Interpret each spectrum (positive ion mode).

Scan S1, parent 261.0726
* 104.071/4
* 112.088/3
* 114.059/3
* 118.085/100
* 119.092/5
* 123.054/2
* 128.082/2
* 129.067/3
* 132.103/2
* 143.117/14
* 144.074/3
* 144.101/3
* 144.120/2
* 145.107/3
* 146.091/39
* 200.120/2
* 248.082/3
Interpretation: Low-mass fragments fit 146.091 C5H12N3O2+, 118.085 C5H12NO2+. tR 0.3 min.

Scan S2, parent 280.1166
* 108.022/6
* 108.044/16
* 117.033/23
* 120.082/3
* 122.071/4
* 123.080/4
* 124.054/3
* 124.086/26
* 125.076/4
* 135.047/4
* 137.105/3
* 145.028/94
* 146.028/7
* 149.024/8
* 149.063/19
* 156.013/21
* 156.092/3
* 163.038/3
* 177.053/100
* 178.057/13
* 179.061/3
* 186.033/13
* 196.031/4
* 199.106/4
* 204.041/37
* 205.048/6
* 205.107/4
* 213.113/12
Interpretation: Likely formula C14H17NO5 ([M+H]+, ion C14H18NO5+). Estimated probability 0.84. tR 2.8 min.
Peak assignments: 108.044 C6H6NO+ | 117.033 C8H5O+ | 123.080 C8H11O+ | 145.028 C9H5O2+ | 177.053 C10H9O3+ | 205.048 C11H9O4+ (loss of C3H9NO)
Candidates for C14H17NO5 [M+H]+, with the chance of each: COc1cc(C=CC(=O)OCC(=O)N(C)C)ccc1O (19%) | CCOC(=O)CNC(=O)C=Cc1ccc(O)c(OC)c1 (6%) | COc1cc(C=CC(=O)NCCCC(=O)O)ccc1O (in silico) (5%) | CCNC(=O)COC(=O)C=Cc1ccc(O)c(OC)c1 (3%) | not listed (67%)

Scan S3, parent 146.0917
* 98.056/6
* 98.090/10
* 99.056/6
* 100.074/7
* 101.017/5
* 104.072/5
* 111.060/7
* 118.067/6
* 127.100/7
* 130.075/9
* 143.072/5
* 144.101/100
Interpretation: Losses from the precursor: CH4S to 98.090. Low-mass fragments fit 99.056 C4H7N2O+. tR 0.3 min.

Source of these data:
Source given for the study: animalia
Mass spectrometer: maXis
Preparation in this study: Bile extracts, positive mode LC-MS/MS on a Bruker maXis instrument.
Material: bile
Method: positive mode LC-MS/MS, maXis
Dataset: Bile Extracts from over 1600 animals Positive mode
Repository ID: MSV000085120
